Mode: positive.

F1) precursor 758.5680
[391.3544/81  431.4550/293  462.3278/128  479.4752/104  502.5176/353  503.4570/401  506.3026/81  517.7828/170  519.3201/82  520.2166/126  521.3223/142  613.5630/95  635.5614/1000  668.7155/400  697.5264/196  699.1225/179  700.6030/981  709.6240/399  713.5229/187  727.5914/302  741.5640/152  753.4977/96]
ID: Best ion formula, uncertain: C42H81NO8P+. A better scan would help confirm this. Elutes at 13.3 min.

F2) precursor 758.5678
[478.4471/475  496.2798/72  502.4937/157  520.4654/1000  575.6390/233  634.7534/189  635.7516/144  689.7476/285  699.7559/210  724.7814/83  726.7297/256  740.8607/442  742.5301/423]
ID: Best ion formula, uncertain: C42H81NO8P+. A better scan would help confirm this. Elutes at 13.3 min.

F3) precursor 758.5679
[419.3555/14  422.2675/20  443.3560/21  478.3868/393(C29H52NO4+)  479.3499/138(C25H52O6P+)  480.3536/21  496.3701/1000  497.3721/300  498.3256/52  502.3704/621  503.3882/241(C28H56O5P+)  504.3881/128  505.3074/31  519.2731/37  520.3588/175  521.3321/77  522.4193/38  575.5400/192(C38H71O3+)  576.5292/133  577.5698/47  698.5185/14  700.6100/18]
ID: A weak lead: PC 34:2, C42H80NO8P, [M+H]+. A better scan would help confirm this. Estimated probability 0.56. Elutes at 13.2 min.

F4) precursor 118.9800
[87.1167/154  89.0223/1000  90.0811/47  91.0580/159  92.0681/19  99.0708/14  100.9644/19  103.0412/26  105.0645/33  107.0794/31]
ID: Likely inorganic or metal-containing ion. A better scan would help confirm this. Estimated probability 0.78. Elutes at 13.2 min.

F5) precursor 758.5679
[478.4269/406(C30H56NO3+)  479.4470/179(C31H59O3+)  496.3996/1000(C29H54NO5+)  497.4094/440(C30H58O3P+)  498.3902/97(C25H57NO6P+)  502.4210/578  503.3812/301  504.4024/242(C31H54NO4+)  505.4160/46  519.3448/68(C27H52O7P+)  520.3795/186  521.3723/105  522.3168/73(C25H49NO8P+)  523.3602/56  575.5619/202  576.5699/160(C38H74NO2+)  577.6119/114  634.6967/35  635.6451/59  636.7084/41  698.6531/28  700.5963/59]
ID: Probably PC 34:2, C42H80NO8P, as [M+H]+. A better scan would help confirm this. Estimated probability 0.73. Elutes at 13.2 min.

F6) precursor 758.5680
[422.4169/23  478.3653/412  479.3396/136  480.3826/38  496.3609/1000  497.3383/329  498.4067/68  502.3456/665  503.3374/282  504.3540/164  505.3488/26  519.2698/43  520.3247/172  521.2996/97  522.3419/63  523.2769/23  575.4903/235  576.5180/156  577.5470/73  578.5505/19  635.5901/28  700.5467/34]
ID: Best ion formula, uncertain: C42H81NO8P+. A better scan would help confirm this. Elutes at 13.2 min.

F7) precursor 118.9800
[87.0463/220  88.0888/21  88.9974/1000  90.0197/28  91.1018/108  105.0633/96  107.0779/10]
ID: Likely inorganic or metal-containing ion. A better scan would help confirm this. Estimated probability 0.78. Elutes at 13.2 min.

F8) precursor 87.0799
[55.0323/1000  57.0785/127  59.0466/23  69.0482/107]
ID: Best ion formula, uncertain: C5H11O+. A better scan would help confirm this. Some main peaks are unassigned, so the spectrum may be mixed. Elutes at 13.4 min.

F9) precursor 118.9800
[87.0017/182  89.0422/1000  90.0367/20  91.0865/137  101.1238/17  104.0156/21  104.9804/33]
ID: Likely inorganic or metal-containing ion. A better scan would help confirm this. Estimated probability 0.78. Elutes at 13.4 min.

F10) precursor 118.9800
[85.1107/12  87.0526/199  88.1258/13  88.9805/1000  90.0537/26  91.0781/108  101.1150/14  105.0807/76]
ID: Likely inorganic or metal-containing ion. Estimated probability 0.80. Elutes at 13.5 min.

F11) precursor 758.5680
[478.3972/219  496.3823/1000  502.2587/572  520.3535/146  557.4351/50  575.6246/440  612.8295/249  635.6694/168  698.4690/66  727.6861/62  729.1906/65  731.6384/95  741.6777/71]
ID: Composition C42H81NO8P+; not identified further. A better scan would help confirm this. Elutes at 13.3 min.

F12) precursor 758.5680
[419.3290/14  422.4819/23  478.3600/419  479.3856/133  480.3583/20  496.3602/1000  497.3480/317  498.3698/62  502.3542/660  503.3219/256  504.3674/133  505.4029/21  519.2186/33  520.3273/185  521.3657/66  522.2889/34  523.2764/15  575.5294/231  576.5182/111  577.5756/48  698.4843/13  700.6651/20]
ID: Best ion formula, uncertain: C42H81NO8P+. A better scan would help confirm this. Elutes at 13.2 min.

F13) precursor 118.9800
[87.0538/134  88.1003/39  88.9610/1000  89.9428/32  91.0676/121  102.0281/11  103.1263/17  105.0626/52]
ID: Likely inorganic or metal-containing ion. A better scan would help confirm this. Estimated probability 0.78. Elutes at 13.3 min.

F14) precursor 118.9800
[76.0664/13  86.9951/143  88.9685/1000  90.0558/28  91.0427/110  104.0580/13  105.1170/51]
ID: Likely inorganic or metal-containing ion. A better scan would help confirm this. Estimated probability 0.78. Elutes at 13.4 min.

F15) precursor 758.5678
[419.3572/22  422.3668/21  443.3788/16  478.3217/416  479.3182/124  496.3438/1000(C24H51NO7P+)  497.3351/238  498.4301/32  502.3279/711(C26H49NO6P+)  503.4230/248(C29H60O4P+)  504.3748/171  519.2411/29  520.3115/154  521.2850/49  522.3399/63  575.4949/274  576.5195/104  577.5795/73  634.5029/49  635.6365/55  699.6437/38  700.5860/20]
ID: Best ion formula, uncertain: C42H81NO8P+. A better scan would help confirm this. Estimated probability 0.63. Elutes at 13.4 min.

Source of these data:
Source: Homo sapiens
Instrument: LTQ Orbitrap Velos (Thermo Scientific)
Preparation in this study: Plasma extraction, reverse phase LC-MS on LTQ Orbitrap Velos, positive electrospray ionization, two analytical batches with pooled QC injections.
Sample metadata: material: maternal plasma
Data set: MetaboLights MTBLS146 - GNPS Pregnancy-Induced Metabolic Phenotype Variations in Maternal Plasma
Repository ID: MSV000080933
